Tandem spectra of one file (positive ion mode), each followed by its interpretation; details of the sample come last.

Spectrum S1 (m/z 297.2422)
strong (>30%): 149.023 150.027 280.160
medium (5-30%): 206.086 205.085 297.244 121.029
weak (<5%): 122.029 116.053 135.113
Ion formula probably C18H33O3+. This ion alone may not settle the call. Much of the strong signal is not assigned to this ion. Elutes at 0.8 min.

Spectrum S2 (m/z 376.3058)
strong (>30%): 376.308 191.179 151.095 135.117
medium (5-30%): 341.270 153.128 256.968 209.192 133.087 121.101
Ion formula probably C20H42NO5+. (p = 0.75). Elutes at 0.8 min.
Annotated peaks: 121.101: C9H13+ | 135.117: C10H15+ | 151.095: C6H15O4+ | 153.128: C10H17O+ | 191.179: C14H23+ | 341.270: C20H37O4+ loss of H2O + NH3 | 376.308: C20H42NO5+ precursor

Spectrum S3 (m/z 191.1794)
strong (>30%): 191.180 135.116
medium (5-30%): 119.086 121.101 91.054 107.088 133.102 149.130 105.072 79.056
Ion formula C14H23+; adduct and structure open. A better scan would help confirm this. (p = 0.98). Elutes at 0.9 min.
Annotated peaks: 91.054: C7H7+ | 119.086: C9H11+ loss of C5H12 | 121.101: C9H13+ loss of C5H10 | 133.102: C10H13+ loss of C4H10 | 135.116: C10H15+ loss of C4H8 | 191.180: C14H23+ precursor

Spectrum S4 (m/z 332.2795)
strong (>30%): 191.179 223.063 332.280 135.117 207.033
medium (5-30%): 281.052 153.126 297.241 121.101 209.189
Reads as siloxane background ion. A better scan would help confirm this. (p = 0.89). Elutes at 0.9 min.

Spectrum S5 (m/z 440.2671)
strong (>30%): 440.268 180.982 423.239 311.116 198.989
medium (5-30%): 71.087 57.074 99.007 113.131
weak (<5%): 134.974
Ion formula C20H42NO7S+; adduct and structure open. Class: Fatty Acyls. (p = 1.00). Elutes at 1.0 min.
Annotated peaks: 99.007: C4H3O3+ | 113.131: C8H17+ | 134.974: C3H3O4S+ | 198.989: C4H7O7S+ | 311.116: C12H23O7S+ | 423.239: C20H39O7S+ loss of NH3 | 440.268: C20H42NO7S+ precursor

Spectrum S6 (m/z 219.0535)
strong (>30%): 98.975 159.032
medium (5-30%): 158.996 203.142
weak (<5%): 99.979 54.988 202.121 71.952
Reads as metal adduct ion. (p = 0.60). Elutes at 1.0 min.

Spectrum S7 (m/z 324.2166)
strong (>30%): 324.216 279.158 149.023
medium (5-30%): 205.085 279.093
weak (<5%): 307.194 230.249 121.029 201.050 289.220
Ion formula C18H30NO4+; adduct and structure open. A better scan would help confirm this. (p = 0.96). Elutes at 1.0 min.
Annotated peaks: 149.023: C8H5O3+ | 279.158: C16H23O4+ loss of C2H7N | 324.216: C18H30NO4+ precursor

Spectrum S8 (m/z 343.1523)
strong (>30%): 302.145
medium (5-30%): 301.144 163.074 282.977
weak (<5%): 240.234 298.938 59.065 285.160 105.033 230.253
Ion formula probably C20H23O5+. Much of the strong signal is not assigned to this ion. Elutes at 1.0 min.

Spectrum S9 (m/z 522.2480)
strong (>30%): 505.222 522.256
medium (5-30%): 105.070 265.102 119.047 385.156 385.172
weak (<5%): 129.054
Tentative formulas, best first: C25H41NNaO7S+ (score 0.19, explains 92%). Mass differences fit NH3 to 505.222. Low-mass fragments fit 105.070 C8H9+. Elutes at 1.0 min.

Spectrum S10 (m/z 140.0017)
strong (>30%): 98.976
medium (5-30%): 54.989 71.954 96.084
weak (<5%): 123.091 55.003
Reads as inorganic or metal-containing ion. (p = 0.80). Elutes at 1.0 min.

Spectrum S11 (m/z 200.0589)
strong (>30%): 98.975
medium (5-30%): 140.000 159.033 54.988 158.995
Reads as calcium adduct ion (CaC7H14NO3+). (p = 0.58). Elutes at 1.0 min.

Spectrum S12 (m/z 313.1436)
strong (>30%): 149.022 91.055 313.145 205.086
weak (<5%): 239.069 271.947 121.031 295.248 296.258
Likely Benzyl butyl phthalate, CCCCOC(=O)c1ccccc1C(=O)OCc1ccccc1 or a close isomer (C19H20O4, [M+H]+). (p = 0.81). Elutes at 1.0 min.
Annotated peaks: 91.055: C7H7+ | 149.022: C8H5O3+ | 205.086: C12H13O3+ | 313.145: C19H21O4+ precursor
Structure candidates for C19H20O4 [M+H]+, most likely first: 0.45 Benzyl butyl phthalate, CCCCOC(=O)c1ccccc1C(=O)OCc1ccccc1 | 0.55 not listed

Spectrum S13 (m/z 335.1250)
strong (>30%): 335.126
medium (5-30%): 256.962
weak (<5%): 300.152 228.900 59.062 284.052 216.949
Ion formula C19H20NaO4+; adduct and structure open. This ion alone may not settle the call. Elutes at 1.0 min.

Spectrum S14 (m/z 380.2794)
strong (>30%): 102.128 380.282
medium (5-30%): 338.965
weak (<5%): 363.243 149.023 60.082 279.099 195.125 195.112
Tentative formulas, best first: C22H38NO4+ (score 0.91, explains 49%). Top candidate: [M+H]+ of C22H37NO4. Low-mass fragments fit 102.128 C6H16N+. Elutes at 1.0 min.

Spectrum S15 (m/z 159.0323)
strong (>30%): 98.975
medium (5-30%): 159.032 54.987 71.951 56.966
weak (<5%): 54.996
Reads as inorganic or metal-containing ion. (p = 0.80). Elutes at 1.1 min.

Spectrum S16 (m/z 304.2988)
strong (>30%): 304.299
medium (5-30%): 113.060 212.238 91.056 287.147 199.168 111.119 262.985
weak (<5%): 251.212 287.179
Ion formula probably C21H38N+. Elutes at 1.1 min.

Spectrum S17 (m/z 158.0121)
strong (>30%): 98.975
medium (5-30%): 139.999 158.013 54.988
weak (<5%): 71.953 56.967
Reads as inorganic or metal-containing ion. (p = 0.80). Elutes at 1.2 min.

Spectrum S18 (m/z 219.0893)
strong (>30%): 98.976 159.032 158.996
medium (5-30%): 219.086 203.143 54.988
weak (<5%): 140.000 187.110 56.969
Reads as metal adduct ion. (p = 0.71). Elutes at 1.2 min.

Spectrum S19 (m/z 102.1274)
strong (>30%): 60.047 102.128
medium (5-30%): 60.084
Ion formula probably C6H16N+. Elutes at 1.3 min.

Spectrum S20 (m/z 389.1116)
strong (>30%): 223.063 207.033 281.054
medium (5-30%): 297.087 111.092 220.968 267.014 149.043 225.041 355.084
Reads as siloxane background ion. (p = 0.95). Elutes at 1.3 min.

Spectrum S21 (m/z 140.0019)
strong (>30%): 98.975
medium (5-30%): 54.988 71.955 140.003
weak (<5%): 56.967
Reads as inorganic or metal-containing ion. (p = 0.80). Elutes at 1.4 min.

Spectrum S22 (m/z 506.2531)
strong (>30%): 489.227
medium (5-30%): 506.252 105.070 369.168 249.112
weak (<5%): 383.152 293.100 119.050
Ion formula probably C30H36NO6+. (p = 0.57). Elutes at 1.5 min.
Annotated peaks: 105.070: C8H9+ | 249.112: C14H17O4+ | 369.168: C22H25O5+ | 489.227: C30H33O6+ loss of NH3 | 506.252: C30H36NO6+ precursor

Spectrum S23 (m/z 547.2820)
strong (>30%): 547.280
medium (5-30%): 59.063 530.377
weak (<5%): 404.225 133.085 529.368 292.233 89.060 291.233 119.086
Low-mass fragments fit 119.086 C9H11+, 89.060 C4H9O2+. Elutes at 1.5 min.

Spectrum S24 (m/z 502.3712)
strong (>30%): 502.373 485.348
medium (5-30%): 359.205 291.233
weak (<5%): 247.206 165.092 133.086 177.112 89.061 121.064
C27H52NO7+; most likely C27H48O7 as [M+NH4]+. No structure assigned. (p = 0.90). Elutes at 1.5 min.
Annotated peaks: 121.064: C8H9O+ | 247.206: C17H27O+ | 359.205: C18H31O7+ | 485.348: C27H49O7+ loss of NH3 | 502.373: C27H52NO7+ precursor
Structure candidates for C27H48O7 [M+NH4]+, most likely first: 0.13 CCCCCCC(C)(C)c1ccc(OCCOCCOCCOCCOCCOCCO)cc1 | 0.12 CCCCCCCCCc1ccc(OCCOCCOCCOCCOCCOCCO)cc1 | 0.75 not listed

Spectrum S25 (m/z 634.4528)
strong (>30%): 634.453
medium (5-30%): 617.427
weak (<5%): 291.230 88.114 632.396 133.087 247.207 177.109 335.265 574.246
Tentatively Nonoxynol-9, CCCCCCCCCc1ccc(OCCOCCOCCOCCOCCOCCOCCOCCOCCO)cc1 (C33H60O10, [M+NH4]+). Class: Phenol ethers. (p = 0.63). Elutes at 1.5 min.
Annotated peaks: 133.087: C6H13O3+ | 247.207: C17H27O+ | 291.230: C19H31O2+ | 617.427: C33H61O10+ loss of NH3 | 634.453: C33H64NO10+ precursor
Structure candidates for C33H60O10 [M+NH4]+, most likely first: 0.63 Nonoxynol-9, CCCCCCCCCc1ccc(OCCOCCOCCOCCOCCOCCOCCOCCOCCO)cc1 | 0.07 CCC(C)CCC(CC)c1ccc(OCCOCCOCCOCCOCCOCCOCCOCCOCCO)cc1 | 0.06 CCC(C)CC(C)(CC)c1ccc(OCCOCCOCCOCCOCCOCCOCCOCCOCCO)cc1 | 0.04 CCCCCCC(C)(C)c1ccc(OCCOCCOCCOCCOCCOCCOCCOCCOCCO)cc1 | 0.20 not listed

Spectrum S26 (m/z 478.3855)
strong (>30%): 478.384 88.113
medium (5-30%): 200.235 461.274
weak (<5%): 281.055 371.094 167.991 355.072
Tentative formulas, best first: C29H52NO4+ (score 0.18, explains 34%). Low-mass fragments fit 88.113 C5H14N+. Elutes at 1.6 min.

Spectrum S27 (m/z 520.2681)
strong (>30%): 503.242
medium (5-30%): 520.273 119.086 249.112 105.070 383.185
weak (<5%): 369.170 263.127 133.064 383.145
Ion formula probably C31H38NO6+. (p = 0.58). Elutes at 1.6 min.
Annotated peaks: 105.070: C8H9+ | 119.086: C9H11+ | 249.112: C14H17O4+ | 369.170: C22H25O5+ | 383.185: C23H27O5+ | 503.242: C31H35O6+ loss of NH3 | 520.273: C31H38NO6+ precursor

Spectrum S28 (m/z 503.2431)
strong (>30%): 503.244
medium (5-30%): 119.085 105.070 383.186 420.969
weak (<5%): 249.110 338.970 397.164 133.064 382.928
Low-mass fragments fit 105.070 C8H9+. Elutes at 1.7 min.

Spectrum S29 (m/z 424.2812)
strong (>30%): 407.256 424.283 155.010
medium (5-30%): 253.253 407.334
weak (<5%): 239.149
Ion formula probably C20H43NO6P+. This ion alone may not settle the call. (p = 0.57). Elutes at 1.8 min.
Annotated peaks: 155.010: C3H8O5P+ | 253.253: C17H33O+ | 407.256: C20H40O6P+ loss of NH3 | 424.283: C20H43NO6P+ precursor

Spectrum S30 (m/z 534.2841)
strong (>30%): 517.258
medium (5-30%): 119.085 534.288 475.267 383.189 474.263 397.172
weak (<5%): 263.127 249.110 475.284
Mass differences fit NH3 to 517.258. Low-mass fragments fit 119.085 C9H11+. Elutes at 1.9 min.

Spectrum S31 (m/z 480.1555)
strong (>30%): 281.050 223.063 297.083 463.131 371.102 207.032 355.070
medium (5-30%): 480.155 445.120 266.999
Mass differences fit NH3 to 463.131, H2O + NH3 to 445.120. Elutes at 2.1 min.

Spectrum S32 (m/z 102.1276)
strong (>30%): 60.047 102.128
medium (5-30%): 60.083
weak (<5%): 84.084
Ion formula probably C6H16N+. Elutes at 2.3 min.

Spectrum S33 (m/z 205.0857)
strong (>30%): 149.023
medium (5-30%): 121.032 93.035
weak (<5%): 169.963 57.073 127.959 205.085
Likely Monobutyl phthalate, CCCCOC(=O)c1ccccc1C(=O)O or a close isomer (C12H14O4, [M+H-H2O]+). Class: Benzene and substituted derivatives. (p = 0.82). Elutes at 2.3 min.
Annotated peaks: 149.023: C8H5O3+ loss of C4H8 | 205.085: C12H13O3+ precursor
Structure candidates for C12H14O4 [M+H-H2O]+, most likely first: 0.39 Monobutyl phthalate, CCCCOC(=O)c1ccccc1C(=O)O | 0.61 not listed

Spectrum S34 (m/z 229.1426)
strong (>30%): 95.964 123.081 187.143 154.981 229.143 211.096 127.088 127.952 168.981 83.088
Ion formula probably C12H21O4+. The call may need more than this one scan. Elutes at 2.4 min.

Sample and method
Source: Mus musculus
Sample metadata: strain: C57BL/6; material: lipid standards; run type: standard
Project: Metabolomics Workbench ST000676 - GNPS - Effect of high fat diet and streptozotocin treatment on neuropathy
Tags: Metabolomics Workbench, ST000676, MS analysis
